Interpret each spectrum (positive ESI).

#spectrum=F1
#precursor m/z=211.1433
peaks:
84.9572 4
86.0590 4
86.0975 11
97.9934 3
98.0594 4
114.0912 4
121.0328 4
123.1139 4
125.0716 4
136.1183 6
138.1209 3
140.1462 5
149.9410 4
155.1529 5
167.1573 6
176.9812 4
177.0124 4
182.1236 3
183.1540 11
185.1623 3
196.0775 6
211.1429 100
Ion formula C11H19N2O2+; adduct and structure open. A better scan would help confirm this. Elutes at 3.1 min.

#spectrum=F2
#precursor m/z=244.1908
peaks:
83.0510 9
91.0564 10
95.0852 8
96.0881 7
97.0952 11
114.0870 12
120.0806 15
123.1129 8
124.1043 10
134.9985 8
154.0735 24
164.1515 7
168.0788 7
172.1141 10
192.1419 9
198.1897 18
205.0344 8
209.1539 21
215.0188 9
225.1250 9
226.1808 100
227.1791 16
Likely formula C13H25NO3 ([M+H]+, ion C13H26NO3+). Elutes at 3.1 min.

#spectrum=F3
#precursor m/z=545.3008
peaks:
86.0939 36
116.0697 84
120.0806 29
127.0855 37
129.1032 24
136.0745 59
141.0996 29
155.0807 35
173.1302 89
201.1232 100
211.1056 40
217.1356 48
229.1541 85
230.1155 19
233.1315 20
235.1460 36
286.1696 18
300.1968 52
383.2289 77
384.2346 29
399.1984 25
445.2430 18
Low-mass fragments fit 120.0806 C8H10N+, 116.0697 C5H10NO2+. Possible markers: 120.0806 (phenylalanine immonium). Elutes at 2.9 min.

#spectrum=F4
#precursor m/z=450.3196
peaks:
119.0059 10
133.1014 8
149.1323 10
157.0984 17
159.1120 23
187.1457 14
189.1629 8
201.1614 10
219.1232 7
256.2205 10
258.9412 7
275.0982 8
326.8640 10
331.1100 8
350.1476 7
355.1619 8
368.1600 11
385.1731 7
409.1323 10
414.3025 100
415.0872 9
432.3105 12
Ion formula probably C26H44NO5+. Elutes at 3.2 min.

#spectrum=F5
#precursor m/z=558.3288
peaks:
171.1483 2
199.1442 3
263.1389 19
264.1421 2
360.1918 100 C21H28O5+•
361.1956 20
362.1972 2
[M+H]+ of C29H43N5O6; probably CC(C)C(N)C(=O)NC(C(=O)N1CCCC1C(=O)N1CCCC1C(=O)NC(Cc1ccccc1)C(=O)O)C(C)C or a near isomer. Elutes at 2.6 min.
Possible structures for C29H43N5O6 [M+H]+ (probability): CC(C)C(N)C(=O)NC(C(=O)N1CCCC1C(=O)N1CCCC1C(=O)NC(Cc1ccccc1)C(=O)O)C(C)C: 0.78 | not listed: 0.22

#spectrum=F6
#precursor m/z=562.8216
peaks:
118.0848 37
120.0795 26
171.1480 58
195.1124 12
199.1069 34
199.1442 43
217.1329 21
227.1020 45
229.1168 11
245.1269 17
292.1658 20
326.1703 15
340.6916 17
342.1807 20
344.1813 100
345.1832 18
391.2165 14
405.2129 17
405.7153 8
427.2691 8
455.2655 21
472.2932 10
Low-mass fragments fit 120.0795 C8H10N+, 118.0848 C5H12NO2+. Possible markers: 120.0795 (phenylalanine immonium). Elutes at 2.8 min.

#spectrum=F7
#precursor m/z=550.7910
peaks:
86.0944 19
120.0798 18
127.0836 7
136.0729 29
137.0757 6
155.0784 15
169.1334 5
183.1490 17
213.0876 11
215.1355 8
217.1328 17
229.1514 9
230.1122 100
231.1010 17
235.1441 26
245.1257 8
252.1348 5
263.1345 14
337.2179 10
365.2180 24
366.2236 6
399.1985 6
Low-mass fragments fit 169.1334 C9H17N2O+, 120.0798 C8H10N+. Possible markers: 120.0798 (phenylalanine immonium). Elutes at 2.7 min.

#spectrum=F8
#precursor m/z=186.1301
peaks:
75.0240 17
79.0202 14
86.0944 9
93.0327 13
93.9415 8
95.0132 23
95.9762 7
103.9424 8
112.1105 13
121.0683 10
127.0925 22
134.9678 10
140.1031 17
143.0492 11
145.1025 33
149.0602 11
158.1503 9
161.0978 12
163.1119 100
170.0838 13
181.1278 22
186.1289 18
Low-mass fragments fit 112.1105 C7H14N+. Elutes at 3.1 min.

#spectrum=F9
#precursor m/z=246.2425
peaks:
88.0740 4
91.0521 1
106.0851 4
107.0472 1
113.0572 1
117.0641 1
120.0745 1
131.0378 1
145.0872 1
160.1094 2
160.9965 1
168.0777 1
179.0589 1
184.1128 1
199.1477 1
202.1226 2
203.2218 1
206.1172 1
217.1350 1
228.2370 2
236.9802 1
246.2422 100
Ion formula C14H32NO2+; adduct and structure open. Elutes at 3.0 min.

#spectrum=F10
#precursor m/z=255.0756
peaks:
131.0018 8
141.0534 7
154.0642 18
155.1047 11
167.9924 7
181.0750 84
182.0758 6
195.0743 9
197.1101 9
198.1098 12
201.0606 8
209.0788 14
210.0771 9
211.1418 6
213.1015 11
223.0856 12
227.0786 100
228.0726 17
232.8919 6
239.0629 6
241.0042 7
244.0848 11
Neutral losses: CO to 227.0786, C2H2O3 to 181.0750. Formula candidates: C14H11N2O3+ (score 0.43, explains 47%). Elutes at 3.1 min.

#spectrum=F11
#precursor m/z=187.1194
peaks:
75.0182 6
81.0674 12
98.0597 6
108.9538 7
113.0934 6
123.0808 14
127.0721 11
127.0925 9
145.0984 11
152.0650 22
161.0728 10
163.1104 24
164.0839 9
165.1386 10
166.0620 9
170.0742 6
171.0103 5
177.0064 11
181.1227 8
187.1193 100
Ion formula C10H16N2Na+; adduct and structure open. Another ion of the same compound would help confirm this. Elutes at 3.3 min.

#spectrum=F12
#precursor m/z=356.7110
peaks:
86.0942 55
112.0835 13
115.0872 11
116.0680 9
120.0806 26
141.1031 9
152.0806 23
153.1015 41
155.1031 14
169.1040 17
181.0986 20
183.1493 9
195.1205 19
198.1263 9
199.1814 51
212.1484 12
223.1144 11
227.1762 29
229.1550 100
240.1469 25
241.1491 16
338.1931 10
Low-mass fragments fit 153.1015 C8H13N2O+, 120.0806 C8H10N+. Possible markers: 120.0806 (phenylalanine immonium). Elutes at 2.6 min.

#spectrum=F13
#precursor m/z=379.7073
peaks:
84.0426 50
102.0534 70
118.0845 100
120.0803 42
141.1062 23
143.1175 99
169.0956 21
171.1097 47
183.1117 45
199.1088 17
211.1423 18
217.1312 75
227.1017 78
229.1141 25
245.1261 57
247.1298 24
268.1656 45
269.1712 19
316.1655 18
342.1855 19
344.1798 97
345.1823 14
Low-mass fragments fit 143.1175 C7H15N2O+, 120.0803 C8H10N+, 118.0845 C5H12NO2+, 102.0534 C4H8NO2+. Possible markers: 120.0803 (phenylalanine immonium). Elutes at 2.7 min.

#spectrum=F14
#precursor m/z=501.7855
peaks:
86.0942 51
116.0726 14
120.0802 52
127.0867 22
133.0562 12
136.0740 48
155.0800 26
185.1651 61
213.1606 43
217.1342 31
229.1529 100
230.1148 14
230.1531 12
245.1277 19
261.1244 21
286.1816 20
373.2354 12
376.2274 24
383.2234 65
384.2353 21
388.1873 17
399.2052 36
Low-mass fragments fit 127.0867 C6H11N2O+, 120.0802 C8H10N+. Possible markers: 120.0802 (phenylalanine immonium). Elutes at 2.9 min.

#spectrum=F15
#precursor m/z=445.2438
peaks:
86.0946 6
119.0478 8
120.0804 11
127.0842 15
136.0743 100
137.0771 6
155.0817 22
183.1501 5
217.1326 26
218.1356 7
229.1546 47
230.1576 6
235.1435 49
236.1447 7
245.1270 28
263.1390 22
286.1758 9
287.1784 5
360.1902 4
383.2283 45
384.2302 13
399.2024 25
Low-mass fragments fit 120.0804 C8H10N+, 86.0946 C5H12N+. Elutes at 2.8 min.

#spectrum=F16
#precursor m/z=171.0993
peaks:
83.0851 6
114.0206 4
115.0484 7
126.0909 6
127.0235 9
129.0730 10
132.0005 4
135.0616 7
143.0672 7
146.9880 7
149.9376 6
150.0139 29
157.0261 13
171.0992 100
Neutral losses: C2H4 to 143.0672. Low-mass fragments fit 126.0909 C7H12NO+, 115.0484 C4H7N2O2+, 83.0851 C6H11+. Elutes at 3.1 min.

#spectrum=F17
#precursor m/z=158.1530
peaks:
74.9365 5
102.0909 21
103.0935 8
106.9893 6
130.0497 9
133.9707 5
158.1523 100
Ion formula probably C9H20NO+. Elutes at 3.3 min.

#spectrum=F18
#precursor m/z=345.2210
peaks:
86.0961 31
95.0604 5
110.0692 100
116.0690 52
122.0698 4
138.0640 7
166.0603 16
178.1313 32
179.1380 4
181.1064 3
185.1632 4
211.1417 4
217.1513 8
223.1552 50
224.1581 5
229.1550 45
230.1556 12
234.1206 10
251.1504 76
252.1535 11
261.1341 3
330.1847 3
Reads as magnesium adduct ion (MgC13H34N2O5Na+). Elutes at 2.6 min.

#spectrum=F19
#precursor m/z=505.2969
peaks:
86.0945 18 C5H12N+
101.0690 5 C4H9N2O+
120.0788 6 C8H10N+
129.1022 4 C6H13N2O+
133.0577 4
136.0742 26 C8H10NO+
169.1340 5
197.1260 10 C10H17N2O2+
198.1232 10
213.0869 16 C9H13N2O4+
215.1389 8
226.1182 24
229.1540 74 C11H21N2O3+
230.1123 100 C9H16N3O4+
230.1579 7
231.1140 11
249.1591 4 C14H21N2O2+
277.1495 4
325.1818 4 C15H25N4O4+ (C11H16O2 lost)
339.2017 8
438.2696 4
468.2411 10
Ion formula probably C26H41N4O6+. Elutes at 2.6 min.

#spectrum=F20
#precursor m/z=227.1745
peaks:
86.0948 37 C5H12N+ (C7H11NO2 lost)
87.0537 1
87.1032 1
114.0907 4 C6H12NO+ (C6H11NO lost)
143.1189 1
154.1568 7 C10H20N+ (C2H3NO2 lost)
171.1129 1
180.1785 1
182.1522 17 C11H20NO+ (CH3NO lost)
183.1573 3
195.0961 1
199.1800 12 C11H23N2O+ (CO lost)
200.0626 1
200.1801 2
227.1744 100 C12H23N2O2+ precursor
[M+H]+ of C12H22N2O2; a weak lead is Cyclo(L-leucyl-leucyl), CC(C)CC1NC(=O)C(CC(C)C)NC1=O or something close to it. Class: Carboxylic acids and derivatives. Elutes at 2.8 min.
Possible structures for C12H22N2O2 [M+H]+ (probability): Cyclo(L-leucyl-leucyl), CC(C)CC1NC(=O)C(CC(C)C)NC1=O: 0.50 | Cyclo-(Leu-Ile), CCC(C)C1N=C(O)C(CC(C)C)N=C1O: 0.04 | not listed: 0.46

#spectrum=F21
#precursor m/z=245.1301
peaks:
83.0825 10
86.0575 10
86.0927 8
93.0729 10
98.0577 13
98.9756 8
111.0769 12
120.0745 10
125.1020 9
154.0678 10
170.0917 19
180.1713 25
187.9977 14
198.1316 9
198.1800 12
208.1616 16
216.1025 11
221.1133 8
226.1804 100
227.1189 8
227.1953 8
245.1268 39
Ion formula probably C14H17N2O2+. A better scan would help confirm this. Some main peaks are unassigned, so the spectrum may be mixed. Elutes at 3.1 min.

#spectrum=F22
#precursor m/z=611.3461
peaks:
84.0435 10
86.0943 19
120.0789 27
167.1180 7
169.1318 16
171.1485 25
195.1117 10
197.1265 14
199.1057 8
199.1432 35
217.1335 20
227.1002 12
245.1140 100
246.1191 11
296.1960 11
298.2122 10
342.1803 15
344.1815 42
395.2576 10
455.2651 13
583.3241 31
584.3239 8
Low-mass fragments fit 171.1485 C9H19N2O+, 84.0435 C4H6NO+. Elutes at 2.8 min.

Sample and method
Mass spectrometer: maXis
Study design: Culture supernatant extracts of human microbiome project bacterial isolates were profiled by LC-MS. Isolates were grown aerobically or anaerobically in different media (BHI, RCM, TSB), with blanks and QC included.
Run type: blank
Method: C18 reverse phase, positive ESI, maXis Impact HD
Study: HMP cultures full set
MassIVE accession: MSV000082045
